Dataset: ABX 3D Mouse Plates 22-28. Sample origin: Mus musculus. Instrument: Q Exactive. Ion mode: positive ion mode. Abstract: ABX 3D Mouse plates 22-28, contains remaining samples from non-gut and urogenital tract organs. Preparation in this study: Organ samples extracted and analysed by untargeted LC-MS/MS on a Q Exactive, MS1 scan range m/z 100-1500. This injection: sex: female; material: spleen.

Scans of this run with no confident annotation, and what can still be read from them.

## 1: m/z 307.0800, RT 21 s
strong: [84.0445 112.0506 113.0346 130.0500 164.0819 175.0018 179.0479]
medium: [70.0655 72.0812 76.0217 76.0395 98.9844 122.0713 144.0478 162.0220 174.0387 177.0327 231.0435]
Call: Small ions: 130.0500 C5H8NO3+, 122.0713 C6H8N3+, 113.0346 C4H5N2O2+, 112.0506 C4H6N3O+, 84.0445 C4H6NO+, 76.0395 C2H6NO2+, 72.0812 C4H10N+, 70.0655 C4H8N+. Possible markers: 84.0445 (glutamate or glutamine fragment). Ranked ion formulas (unconfirmed): C9H16N4O6P+ (85% of fragment height).

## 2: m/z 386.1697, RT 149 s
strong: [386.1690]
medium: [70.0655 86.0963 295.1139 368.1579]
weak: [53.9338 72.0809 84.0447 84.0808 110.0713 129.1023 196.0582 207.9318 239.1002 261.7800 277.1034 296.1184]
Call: Small ions: 129.1023 C6H13N2O+, 110.0713 C5H8N3+, 86.0963 C5H12N+, 84.0808 C5H10N+, 84.0447 C4H6NO+, 72.0809 C4H10N+, 70.0655 C4H8N+. Possible markers: 86.0963 (leucine or isoleucine immonium), 84.0808 (lysine or pipecolate immonium), 70.0655 (proline immonium).

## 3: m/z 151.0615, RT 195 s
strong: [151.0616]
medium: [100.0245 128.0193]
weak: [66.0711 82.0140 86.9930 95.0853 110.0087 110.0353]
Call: Best ion formula, uncertain: C6H7N4O+. This spectrum alone may not be enough to confirm it.

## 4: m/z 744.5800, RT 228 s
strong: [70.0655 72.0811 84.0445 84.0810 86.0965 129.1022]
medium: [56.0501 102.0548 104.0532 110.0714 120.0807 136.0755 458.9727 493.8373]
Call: Small ions: 136.0755 C8H10NO+, 129.1022 C6H13N2O+, 120.0807 C8H10N+, 110.0714 C5H8N3+, 102.0548 C4H8NO2+, 86.0965 C5H12N+, 84.0810 C5H10N+, 84.0445 C4H6NO+, 72.0811 C4H10N+, 70.0655 C4H8N+, 56.0501 C3H6N+. Possible markers: 86.0965 (leucine or isoleucine immonium), 84.0810 (lysine or pipecolate immonium), 84.0445 (glutamate or glutamine fragment).

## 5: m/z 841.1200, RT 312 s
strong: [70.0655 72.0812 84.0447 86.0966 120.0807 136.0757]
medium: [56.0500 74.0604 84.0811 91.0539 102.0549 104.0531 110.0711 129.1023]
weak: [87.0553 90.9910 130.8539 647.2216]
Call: Small ions: 136.0757 C8H10NO+, 129.1023 C6H13N2O+, 120.0807 C8H10N+, 110.0711 C5H8N3+, 102.0549 C4H8NO2+, 91.0539 C7H7+, 86.0966 C5H12N+, 84.0811 C5H10N+, 84.0447 C4H6NO+, 74.0604 C3H8NO+, 72.0812 C4H10N+, 70.0655 C4H8N+, 56.0500 C3H6N+. Possible markers: 136.0757 (tyrosine immonium), 120.0807 (phenylalanine immonium), 86.0966 (leucine or isoleucine immonium).

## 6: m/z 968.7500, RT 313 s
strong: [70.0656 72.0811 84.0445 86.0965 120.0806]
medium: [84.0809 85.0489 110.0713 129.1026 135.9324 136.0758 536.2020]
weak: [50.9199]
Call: Small ions: 136.0758 C8H10NO+, 129.1026 C6H13N2O+, 120.0806 C8H10N+, 110.0713 C5H8N3+, 86.0965 C5H12N+, 84.0809 C5H10N+, 84.0445 C4H6NO+, 72.0811 C4H10N+, 70.0656 C4H8N+. Possible markers: 136.0758 (tyrosine immonium), 120.0806 (phenylalanine immonium), 110.0713 (histidine immonium).

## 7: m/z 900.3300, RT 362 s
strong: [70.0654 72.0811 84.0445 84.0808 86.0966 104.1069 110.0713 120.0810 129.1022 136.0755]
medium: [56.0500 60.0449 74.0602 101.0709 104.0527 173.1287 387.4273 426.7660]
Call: Small ions: 173.1287 C8H17N2O2+, 136.0755 C8H10NO+, 129.1022 C6H13N2O+, 120.0810 C8H10N+, 110.0713 C5H8N3+, 104.1069 C5H14NO+, 101.0709 C4H9N2O+, 86.0966 C5H12N+, 84.0808 C5H10N+, 84.0445 C4H6NO+, 74.0602 C3H8NO+, 72.0811 C4H10N+, 70.0654 C4H8N+, 60.0449 C2H6NO+, 56.0500 C3H6N+. Possible markers: 136.0755 (tyrosine immonium), 120.0810 (phenylalanine immonium), 110.0713 (histidine immonium).

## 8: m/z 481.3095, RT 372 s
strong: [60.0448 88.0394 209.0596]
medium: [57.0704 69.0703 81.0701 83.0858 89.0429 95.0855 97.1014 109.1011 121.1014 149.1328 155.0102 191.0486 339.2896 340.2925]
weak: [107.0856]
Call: A weak lead: LPE 18:1, C23H46NO7P, [M+H]+. The selected precursor is its M+1 isotope peak.

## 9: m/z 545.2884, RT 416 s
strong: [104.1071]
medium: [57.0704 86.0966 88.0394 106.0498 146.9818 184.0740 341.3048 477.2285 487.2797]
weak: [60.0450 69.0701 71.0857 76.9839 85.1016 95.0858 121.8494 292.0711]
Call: Small ions: 106.0498 C3H8NO3+, 104.1071 C5H14NO+, 88.0394 C3H6NO2+, 86.0966 C5H12N+, 57.0704 C4H9+. Possible markers: 104.1071 (choline).

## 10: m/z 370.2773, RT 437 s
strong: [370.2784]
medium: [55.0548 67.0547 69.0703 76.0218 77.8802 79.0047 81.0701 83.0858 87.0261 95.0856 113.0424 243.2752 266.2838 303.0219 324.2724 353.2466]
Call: Neutral losses: CH2O2 to 324.2724. Small ions: 95.0856 C7H11+, 83.0858 C6H11+, 81.0701 C6H9+, 69.0703 C5H9+, 67.0547 C5H7+, 55.0548 C4H7+. Ranked ion formulas (unconfirmed): C21H40NO2S+ (79% of fragment height).

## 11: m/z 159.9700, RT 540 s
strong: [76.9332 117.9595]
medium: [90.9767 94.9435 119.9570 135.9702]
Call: Likely inorganic or metal-containing ion.

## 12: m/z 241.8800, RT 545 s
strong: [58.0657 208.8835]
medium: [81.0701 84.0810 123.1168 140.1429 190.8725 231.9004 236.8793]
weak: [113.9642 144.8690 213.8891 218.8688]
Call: Unknown.

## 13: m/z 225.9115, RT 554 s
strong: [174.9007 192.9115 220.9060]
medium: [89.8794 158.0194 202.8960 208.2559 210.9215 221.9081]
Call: Likely inorganic or metal-containing ion.

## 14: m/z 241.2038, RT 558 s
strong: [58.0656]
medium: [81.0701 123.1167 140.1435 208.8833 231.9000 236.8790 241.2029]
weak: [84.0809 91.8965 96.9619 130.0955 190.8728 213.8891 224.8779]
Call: Small ions: 140.1435 C9H18N+, 58.0656 C3H8N+.

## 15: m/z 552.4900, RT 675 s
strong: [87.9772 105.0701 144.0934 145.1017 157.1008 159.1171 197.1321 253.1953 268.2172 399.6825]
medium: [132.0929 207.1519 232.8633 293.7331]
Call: Small ions: 159.1171 C12H15+, 157.1008 C12H13+, 145.1017 C11H13+, 105.0701 C8H9+. Ranked ion formulas (unconfirmed): C34H67NO2P+ (63% of fragment height).

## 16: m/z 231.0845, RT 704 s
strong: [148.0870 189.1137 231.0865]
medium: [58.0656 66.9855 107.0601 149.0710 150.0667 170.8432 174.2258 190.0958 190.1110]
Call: Best ion formula, uncertain: C9H12N4NaO2+. This ion alone may not settle the call.

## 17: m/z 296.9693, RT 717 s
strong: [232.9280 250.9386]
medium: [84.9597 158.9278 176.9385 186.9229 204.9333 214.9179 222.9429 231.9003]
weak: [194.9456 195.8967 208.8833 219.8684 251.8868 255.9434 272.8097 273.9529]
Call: Likely inorganic or metal-containing ion.

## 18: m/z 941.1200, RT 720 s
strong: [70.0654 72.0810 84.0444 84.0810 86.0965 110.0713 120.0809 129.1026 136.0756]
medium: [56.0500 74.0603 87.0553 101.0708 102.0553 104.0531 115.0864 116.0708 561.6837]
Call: Small ions: 136.0756 C8H10NO+, 129.1026 C6H13N2O+, 120.0809 C8H10N+, 116.0708 C5H10NO2+, 115.0864 C5H11N2O+, 110.0713 C5H8N3+, 102.0553 C4H8NO2+, 101.0708 C4H9N2O+, 87.0553 C3H7N2O+, 86.0965 C5H12N+, 84.0810 C5H10N+, 84.0444 C4H6NO+, 74.0603 C3H8NO+, 72.0810 C4H10N+, 70.0654 C4H8N+, 56.0500 C3H6N+. Possible markers: 136.0756 (tyrosine immonium), 120.0809 (phenylalanine immonium), 110.0713 (histidine immonium).

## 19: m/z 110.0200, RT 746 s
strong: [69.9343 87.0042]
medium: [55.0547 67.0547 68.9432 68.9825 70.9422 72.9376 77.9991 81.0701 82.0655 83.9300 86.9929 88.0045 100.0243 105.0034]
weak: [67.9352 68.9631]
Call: No annotation.
